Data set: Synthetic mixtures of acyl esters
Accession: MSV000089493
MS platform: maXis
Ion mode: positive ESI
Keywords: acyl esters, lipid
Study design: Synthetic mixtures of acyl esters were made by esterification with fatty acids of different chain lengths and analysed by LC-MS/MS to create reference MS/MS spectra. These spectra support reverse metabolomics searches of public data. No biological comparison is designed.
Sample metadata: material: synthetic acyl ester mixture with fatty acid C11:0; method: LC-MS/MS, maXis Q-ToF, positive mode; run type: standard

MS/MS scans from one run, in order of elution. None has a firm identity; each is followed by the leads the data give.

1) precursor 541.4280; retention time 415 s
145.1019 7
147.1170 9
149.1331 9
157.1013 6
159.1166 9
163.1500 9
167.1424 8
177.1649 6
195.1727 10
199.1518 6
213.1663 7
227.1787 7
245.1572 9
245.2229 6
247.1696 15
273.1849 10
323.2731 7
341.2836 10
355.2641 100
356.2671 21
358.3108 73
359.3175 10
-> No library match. No confident formula. Fragments with one fitting formula: 159.1166 C12H15+, 157.1013 C12H13+, 149.1331 C11H17+, 147.1170 C11H15+.

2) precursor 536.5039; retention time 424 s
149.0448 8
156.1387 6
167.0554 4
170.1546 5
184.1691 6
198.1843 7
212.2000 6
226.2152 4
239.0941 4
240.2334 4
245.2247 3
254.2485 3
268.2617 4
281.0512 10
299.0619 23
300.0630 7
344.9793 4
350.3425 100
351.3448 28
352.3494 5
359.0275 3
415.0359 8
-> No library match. No confident formula. Fragments with one fitting formula: 170.1546 C10H20NO+, 156.1387 C9H18NO+, 149.0448 C5H9O5+.

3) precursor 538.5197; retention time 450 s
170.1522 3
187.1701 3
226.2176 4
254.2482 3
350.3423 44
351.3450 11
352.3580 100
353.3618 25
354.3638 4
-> Ion C34H68NO3+, likely [M+H]+ of C34H67NO3; structure open. Estimated probability 0.79.

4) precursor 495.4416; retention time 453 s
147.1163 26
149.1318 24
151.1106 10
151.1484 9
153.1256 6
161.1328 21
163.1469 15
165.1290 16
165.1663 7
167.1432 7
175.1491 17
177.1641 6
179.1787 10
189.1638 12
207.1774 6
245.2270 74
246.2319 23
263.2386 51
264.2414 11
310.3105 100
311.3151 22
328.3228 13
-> Composition C31H59O4+; not identified further. A better scan would help confirm this.

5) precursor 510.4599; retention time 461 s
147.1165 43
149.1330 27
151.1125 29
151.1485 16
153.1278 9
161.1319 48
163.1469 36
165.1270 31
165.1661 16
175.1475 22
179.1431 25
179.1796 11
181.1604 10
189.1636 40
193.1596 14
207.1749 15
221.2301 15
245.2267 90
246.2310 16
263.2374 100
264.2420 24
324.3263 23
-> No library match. No confident formula. Fragments with one fitting formula: 153.1278 C10H17O+, 151.1485 C11H19+, 149.1330 C11H17+, 147.1165 C11H15+.

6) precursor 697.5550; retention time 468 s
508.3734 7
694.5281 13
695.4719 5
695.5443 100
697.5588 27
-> Likely inorganic or metal-containing ion. Estimated probability 0.65.

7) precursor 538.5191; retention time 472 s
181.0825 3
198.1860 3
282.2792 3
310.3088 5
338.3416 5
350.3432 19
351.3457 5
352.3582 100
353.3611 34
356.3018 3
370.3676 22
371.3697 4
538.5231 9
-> Fragment formulas: 370.3676 C23H48NO2+, 352.3582 C23H46NO+, 350.3432 C23H44NO+, 338.3416 C22H44NO+. Ion C34H68NO3+, likely [M+H]+ of C34H67NO3; structure open. Likely class: Fatty Acyls. Estimated probability 0.77.

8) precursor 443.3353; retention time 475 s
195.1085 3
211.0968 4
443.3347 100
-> Likely siloxane background ion. A better scan would help confirm this. Estimated probability 0.93.

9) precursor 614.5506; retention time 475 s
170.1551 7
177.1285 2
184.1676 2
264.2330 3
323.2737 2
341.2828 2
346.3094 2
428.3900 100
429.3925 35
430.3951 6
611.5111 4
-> Ion C40H72NO3+, likely [M+H]+ of C40H71NO3; structure open. Estimated probability 0.76.

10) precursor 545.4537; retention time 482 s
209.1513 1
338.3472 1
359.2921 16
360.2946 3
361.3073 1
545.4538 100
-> Ion formula probably C33H62NaO4+. Estimated probability 0.85.

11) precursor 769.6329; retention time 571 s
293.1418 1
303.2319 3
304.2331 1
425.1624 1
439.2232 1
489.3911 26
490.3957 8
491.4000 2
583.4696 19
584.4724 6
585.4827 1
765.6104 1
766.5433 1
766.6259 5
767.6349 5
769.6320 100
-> Ion C47H86NaO6+, likely [M+Na]+ of C47H86O6; structure open. Likely class: Glycerolipids. Estimated probability 0.95.

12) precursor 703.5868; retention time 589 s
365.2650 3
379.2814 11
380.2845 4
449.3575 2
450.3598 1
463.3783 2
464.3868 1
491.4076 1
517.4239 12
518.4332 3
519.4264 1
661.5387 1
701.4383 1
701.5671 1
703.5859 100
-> Ion C42H80NaO6+, likely [M+Na]+ of C42H80O6; structure open. A better scan would help confirm this. Estimated probability 0.85.
Chance of each structure for C42H80O6 [M+Na]+: 2,2-bis(dodecanoyloxymethyl)butyl dodecanoate, CCCCCCCCCCCC(=O)OCC(CC)(COC(=O)CCCCCCCCCCC)COC(=O)CCCCCCCCCCC: 16% | none of these: 84%

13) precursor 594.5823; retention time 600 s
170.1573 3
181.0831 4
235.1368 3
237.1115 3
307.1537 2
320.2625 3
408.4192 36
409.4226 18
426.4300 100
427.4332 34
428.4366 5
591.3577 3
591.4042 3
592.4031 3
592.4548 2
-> Ion formula probably C38H76NO3+. Estimated probability 0.56.

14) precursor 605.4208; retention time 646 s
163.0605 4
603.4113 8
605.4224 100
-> Ion formula probably C39H57O5+. A better scan would help confirm this.
